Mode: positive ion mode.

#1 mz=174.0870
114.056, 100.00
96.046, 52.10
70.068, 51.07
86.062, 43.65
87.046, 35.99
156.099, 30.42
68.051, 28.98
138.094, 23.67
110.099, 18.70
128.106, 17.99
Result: Ion formula probably C6H12N3O3+. The call may need more than this one scan. Much of the strong signal is not assigned to this ion. RT = 81 s

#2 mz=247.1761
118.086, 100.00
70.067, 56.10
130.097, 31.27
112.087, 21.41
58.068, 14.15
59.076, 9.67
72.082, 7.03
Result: Fragments with one fitting formula: 130.097 C5H12N3O+, 118.086 C5H12NO2+. No confident formula. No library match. RT = 81 s

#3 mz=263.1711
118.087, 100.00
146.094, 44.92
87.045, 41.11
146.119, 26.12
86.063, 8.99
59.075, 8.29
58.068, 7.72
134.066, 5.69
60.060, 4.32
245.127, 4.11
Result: Fragments with one fitting formula: 146.119 C7H16NO2+, 118.087 C5H12NO2+. Ranked ion formulas (unconfirmed): C10H23N4O4+ (58% of fragment height). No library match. RT = 81 s

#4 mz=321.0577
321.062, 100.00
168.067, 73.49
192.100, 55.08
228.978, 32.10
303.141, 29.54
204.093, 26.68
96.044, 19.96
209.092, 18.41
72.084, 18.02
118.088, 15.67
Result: Fragments with one fitting formula: 118.088 C5H12NO2+. No confident formula. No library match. RT = 81 s

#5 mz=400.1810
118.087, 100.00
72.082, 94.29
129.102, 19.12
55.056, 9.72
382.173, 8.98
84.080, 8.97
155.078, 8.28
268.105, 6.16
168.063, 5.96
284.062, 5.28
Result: Fragments with one fitting formula: 118.087 C5H12NO2+, 84.080 C5H10N+. No confident formula. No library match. RT = 81 s

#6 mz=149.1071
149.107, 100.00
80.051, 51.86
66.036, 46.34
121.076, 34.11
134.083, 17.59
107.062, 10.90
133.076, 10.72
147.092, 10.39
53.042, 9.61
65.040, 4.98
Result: C9H13N2+; most likely C9H12N2 as [M+H]+. No structure assigned. RT = 82 s

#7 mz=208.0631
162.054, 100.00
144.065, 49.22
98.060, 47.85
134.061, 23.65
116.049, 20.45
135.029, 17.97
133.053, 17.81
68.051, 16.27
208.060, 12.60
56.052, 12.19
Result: Ion formula probably C7H14NO4S+. The call may need more than this one scan. RT = 83 s

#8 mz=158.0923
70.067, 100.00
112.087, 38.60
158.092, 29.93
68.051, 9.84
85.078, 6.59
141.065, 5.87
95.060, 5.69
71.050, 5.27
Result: Ion formula probably C6H12N3O2+. The call may need more than this one scan. Much of the strong signal is not assigned to this ion. RT = 84 s

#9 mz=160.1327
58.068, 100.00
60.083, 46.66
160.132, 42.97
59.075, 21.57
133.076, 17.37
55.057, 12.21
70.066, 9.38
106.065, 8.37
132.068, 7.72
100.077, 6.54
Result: Ion formula C8H18NO2+; adduct and structure open. Much of the strong signal is not assigned to this ion. RT = 86 s

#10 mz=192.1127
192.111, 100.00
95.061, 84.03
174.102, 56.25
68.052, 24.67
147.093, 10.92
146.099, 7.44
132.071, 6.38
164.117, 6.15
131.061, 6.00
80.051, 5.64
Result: Mass differences fit H2O to 174.102, CH3NO to 147.093. Ranked ion formulas (unconfirmed): C10H14N3O+ (45% of fragment height). The first would be C10H13N3O as [M+H]+. Under C10H14N3O+: assigned ions: 174.102 C10H12N3+, 147.093 C9H11N2+, 131.061 C8H7N2+, 95.061 C5H7N2+. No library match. RT = 86 s

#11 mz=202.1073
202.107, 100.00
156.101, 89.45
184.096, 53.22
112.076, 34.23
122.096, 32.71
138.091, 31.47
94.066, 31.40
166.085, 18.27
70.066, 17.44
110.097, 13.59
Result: Ion formula probably C9H16NO4+. The call may need more than this one scan. RT = 86 s

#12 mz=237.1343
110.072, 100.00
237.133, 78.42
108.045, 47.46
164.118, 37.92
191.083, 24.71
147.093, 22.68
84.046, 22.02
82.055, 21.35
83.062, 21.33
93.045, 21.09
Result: Ranked ion formulas (unconfirmed): C11H17N4O2+ (62% of fragment height). Under C11H17N4O2+: peaks explained: 191.083 C10H11N2O2+, 164.118 C9H14N3+, 147.093 C9H11N2+, 110.072 C5H8N3+, 108.045 C6H6NO+, 93.045 C5H5N2+. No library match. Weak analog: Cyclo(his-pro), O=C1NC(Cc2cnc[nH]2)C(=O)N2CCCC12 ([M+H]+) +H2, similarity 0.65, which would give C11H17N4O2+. RT = 86 s

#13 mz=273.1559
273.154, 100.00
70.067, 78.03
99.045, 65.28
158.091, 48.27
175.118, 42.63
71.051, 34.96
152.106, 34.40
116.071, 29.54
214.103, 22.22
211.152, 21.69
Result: Fragments with one fitting formula: 116.071 C5H10NO2+. No confident formula. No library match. RT = 87 s

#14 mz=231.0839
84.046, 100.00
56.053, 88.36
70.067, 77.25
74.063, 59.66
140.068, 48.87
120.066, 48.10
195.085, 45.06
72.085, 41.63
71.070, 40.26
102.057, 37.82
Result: No confident formula. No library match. RT = 88 s

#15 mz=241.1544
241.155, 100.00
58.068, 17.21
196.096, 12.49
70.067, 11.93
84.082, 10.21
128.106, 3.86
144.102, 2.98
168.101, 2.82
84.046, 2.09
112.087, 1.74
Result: Ion formula probably C12H21N2O3+. The call may need more than this one scan. RT = 90 s

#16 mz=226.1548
209.129, 100.00 C11H17N2O2+ (loss of NH3)
70.068, 73.05
125.071, 63.72 C6H9N2O+ (loss of C5H11NO)
154.073, 39.01 C7H10N2O2+•
181.133, 21.31 C10H17N2O+ (loss of CH3NO)
84.082, 20.87
226.154, 17.31 precursor
153.066, 11.29 C7H9N2O2+ (loss of C4H11N)
85.029, 8.14 C4H5O2+ (loss of C7H15N3)
208.097, 5.69
Result: C11H20N3O2+; most likely C11H19N3O2 as [M+H]+. No structure assigned. Class: Carboxylic acids and derivatives. Estimated probability 0.81. RT = 91 s.
Possible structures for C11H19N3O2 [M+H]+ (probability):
NCCCCC1NC(=O)C2CCCN2C1=O (30%)
something else (70%)

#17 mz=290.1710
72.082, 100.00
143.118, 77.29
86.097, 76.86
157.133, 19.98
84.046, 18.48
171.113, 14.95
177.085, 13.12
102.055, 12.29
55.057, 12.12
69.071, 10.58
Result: Fragments with one fitting formula: 102.055 C4H8NO2+, 86.097 C5H12N+. No confident formula. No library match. RT = 91 s

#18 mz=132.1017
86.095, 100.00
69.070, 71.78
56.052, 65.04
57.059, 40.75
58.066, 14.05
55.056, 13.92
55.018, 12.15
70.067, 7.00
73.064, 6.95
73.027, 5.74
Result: Fragments with one fitting formula: 69.070 C5H9+, 58.066 C3H8N+. No confident formula. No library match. RT = 91 s

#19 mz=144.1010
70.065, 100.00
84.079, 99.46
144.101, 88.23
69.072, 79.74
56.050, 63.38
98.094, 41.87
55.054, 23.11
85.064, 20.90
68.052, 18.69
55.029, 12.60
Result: Ion formula C7H14NO2+; adduct and structure open. May be an in-source fragment. RT = 91 s

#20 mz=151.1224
151.123, 100.00 precursor
136.099, 28.66 C8H12N2+•
135.092, 12.51 C8H11N2+ (loss of CH4)
69.072, 10.27
54.050, 8.70
94.067, 7.71
110.096, 4.29 C7H12N+ (loss of C2H3N)
95.073, 4.11
53.043, 3.95
123.092, 2.98 C7H11N2+ (loss of C2H4)
Result: Tentatively 2-ethyl-3,5,6-trimethylpyrazine, CCc1nc(C)c(C)nc1C or a related isomer (C9H14N2, [M+H]+). Estimated probability 0.51. RT = 91 s.
Possible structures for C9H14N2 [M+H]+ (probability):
2-ethyl-3,5,6-trimethylpyrazine, CCc1nc(C)c(C)nc1C (23%)
something else (77%)

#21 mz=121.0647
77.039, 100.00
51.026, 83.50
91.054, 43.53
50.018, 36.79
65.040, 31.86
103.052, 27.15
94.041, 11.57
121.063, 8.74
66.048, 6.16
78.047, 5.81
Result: Mass differences fit CH2O to 91.054. Fragments with one fitting formula: 77.039 C6H5+. No confident formula. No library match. RT = 92 s

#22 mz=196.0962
96.044, 100.00 C5H6NO+ (loss of C5H8O2)
196.098, 48.56 precursor
55.057, 43.65
101.061, 17.04
150.090, 13.67
178.088, 11.87
83.050, 10.61 C5H7O+ (loss of C5H7NO2)
59.049, 9.34 C3H7O+ (loss of C7H7NO2)
110.061, 8.80 C6H8NO+ (loss of C4H6O2)
136.077, 8.60
Result: Ion formula probably C10H14NO3+. The call may need more than this one scan. Estimated probability 0.83. RT = 93 s.
Possible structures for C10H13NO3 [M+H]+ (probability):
5-(4-oxo-1-pyridinyl)pentanoic acid, O=C(O)CCCCn1ccc(=O)cc1 (10%)
something else (90%)

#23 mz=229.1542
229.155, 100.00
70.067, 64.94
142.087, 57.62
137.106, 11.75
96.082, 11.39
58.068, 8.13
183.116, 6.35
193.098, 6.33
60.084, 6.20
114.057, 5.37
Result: Ion formula C11H21N2O3+; adduct and structure open. This scan alone may not settle the call. RT = 93 s

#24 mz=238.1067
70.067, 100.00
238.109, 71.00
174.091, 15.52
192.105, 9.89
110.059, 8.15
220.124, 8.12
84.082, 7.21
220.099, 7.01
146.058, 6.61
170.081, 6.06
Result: Ion formula probably C12H16NO4+. This scan alone may not settle the call. Much of the strong signal is not assigned to this ion. RT = 93 s

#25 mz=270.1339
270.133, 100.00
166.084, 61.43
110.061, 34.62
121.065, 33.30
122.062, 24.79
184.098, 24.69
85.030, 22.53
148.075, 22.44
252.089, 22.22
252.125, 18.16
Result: Mass differences fit H2O to 252.125. Ranked ion formulas (unconfirmed): C13H20NO5+ (59% of fragment height). The first would be C13H19NO5 as [M+H]+. Under C13H20NO5+: fragment formulas: 252.125 C13H18NO4+, 184.098 C9H14NO3+, 121.065 C8H9O+, 110.061 C6H8NO+. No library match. RT = 93 s

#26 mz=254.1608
195.114, 100.00 C10H15N2O2+ (loss of CH5N3)
167.119, 61.77 C9H15N2O+ (loss of C2H5N3O)
254.162, 49.00 precursor
194.128, 39.92 C10H16N3O+ (loss of CH4N2O)
70.067, 35.40
125.072, 29.91 C6H9N2O+ (loss of C5H11N3O)
98.061, 29.66 C5H8NO+ (loss of C6H12N4O)
166.134, 13.73 C9H16N3+ (loss of C2H4N2O2)
122.096, 7.56 C8H12N+ (loss of C3H8N4O2)
220.113, 6.99
Result: Tentatively Verpacamide A, NC(N)=NCCCC1NC(=O)C2CCCN2C1=O or a related isomer (C11H19N5O2, [M+H]+). Class: Carboxylic acids and derivatives. Estimated probability 0.56. RT = 94 s.
Possible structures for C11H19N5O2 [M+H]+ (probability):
Verpacamide A, NC(N)=NCCCC1NC(=O)C2CCCN2C1=O (56%)
something else (44%)

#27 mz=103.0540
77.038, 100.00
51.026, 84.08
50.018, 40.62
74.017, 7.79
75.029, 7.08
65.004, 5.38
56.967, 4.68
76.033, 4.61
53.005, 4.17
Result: Ion formula C8H7+; adduct and structure open. Another ion of the same compound would help confirm this. Much of the strong signal is not assigned to this ion. RT = 94 s

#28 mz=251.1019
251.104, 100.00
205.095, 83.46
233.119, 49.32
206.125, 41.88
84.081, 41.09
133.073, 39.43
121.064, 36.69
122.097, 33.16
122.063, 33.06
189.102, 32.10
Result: C12H15N2O4+; most likely C12H14N2O4 as [M+H]+. No structure assigned. RT = 96 s

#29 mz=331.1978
84.082, 100.00 C5H10N+
86.098, 93.95 C5H12N+
130.049, 89.21
147.076, 73.29 C5H11N2O3+ (loss of C9H16N2O2)
196.097, 72.31 C10H14NO3+ (loss of C4H13N3O2)
129.100, 66.41
70.067, 61.52
216.102, 58.79 C13H14NO2+ (loss of CH13N3O3)
84.046, 51.07
150.091, 46.41 C9H12NO+ (loss of C5H15N3O4)
Result: Ion formula probably C14H27N4O5+. The call may need more than this one scan. Estimated probability 0.72. RT = 96 s

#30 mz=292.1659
147.045, 100.00 C9H7O2+ (loss of C6H15N3O)
204.100, 63.18
292.163, 46.02
202.110, 34.35 C12H14N2O+•
275.139, 31.67 C15H19N2O3+ (loss of NH3)
150.090, 19.87
91.054, 19.31 C7H7+
72.082, 16.81
136.074, 15.31
119.049, 14.75 C8H7O+ (loss of C7H15N3O2)
Result: C15H22N3O3+; most likely C15H21N3O3 as [M+H]+. No structure assigned. Estimated probability 0.80. RT = 97 s

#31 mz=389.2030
86.098, 100.00 C5H12N+
258.108, 78.66 C10H16N3O5+ (loss of C6H13NO2)
242.154, 44.38 C14H18N4+•
131.117, 34.13 C6H15N2O+
259.086, 33.62 C14H13NO4+•
84.046, 33.47
189.122, 31.86
225.123, 25.51 C11H17N2O3+ (loss of C5H12N2O4)
208.094, 25.49
130.049, 24.78
Result: Tentatively Leu-Gln-Glu, CC(C)CC(N)C(=O)NC(CCC(N)=O)C(=O)NC(CCC(=O)O)C(=O)O or a related isomer (C16H28N4O7, [M+H]+). Estimated probability 0.50. RT = 97 s.
Possible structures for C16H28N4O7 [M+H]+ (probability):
Ile-Gln-Glu, CCC(C)C(N)C(=O)NC(CCC(N)=O)C(=O)NC(CCC(=O)O)C(=O)O (17%)
Leu-Gln-Glu, CC(C)CC(N)C(=O)NC(CCC(N)=O)C(=O)NC(CCC(=O)O)C(=O)O (11%)
something else (72%)

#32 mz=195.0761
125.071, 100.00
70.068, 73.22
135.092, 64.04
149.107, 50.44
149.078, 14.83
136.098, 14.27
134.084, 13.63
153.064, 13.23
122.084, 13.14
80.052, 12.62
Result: Ion formula probably C9H11N2O3+. The call may need more than this one scan. RT = 98 s

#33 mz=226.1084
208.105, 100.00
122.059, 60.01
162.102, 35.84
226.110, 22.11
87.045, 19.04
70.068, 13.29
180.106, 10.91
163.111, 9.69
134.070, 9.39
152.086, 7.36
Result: Ion formula probably C11H16NO4+. The call may need more than this one scan. Much of the strong signal is not assigned to this ion. RT = 98 s

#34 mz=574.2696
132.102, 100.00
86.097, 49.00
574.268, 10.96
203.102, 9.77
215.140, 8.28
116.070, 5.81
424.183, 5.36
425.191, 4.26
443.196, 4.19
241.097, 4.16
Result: Fragments with one fitting formula: 116.070 C5H10NO2+, 86.097 C5H12N+. No confident formula. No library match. RT = 99 s

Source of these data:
Source given for the study: vinegar
MS platform: Agilent 5977B,  TripleTOF5600
Material: commercial vinegar
Dataset: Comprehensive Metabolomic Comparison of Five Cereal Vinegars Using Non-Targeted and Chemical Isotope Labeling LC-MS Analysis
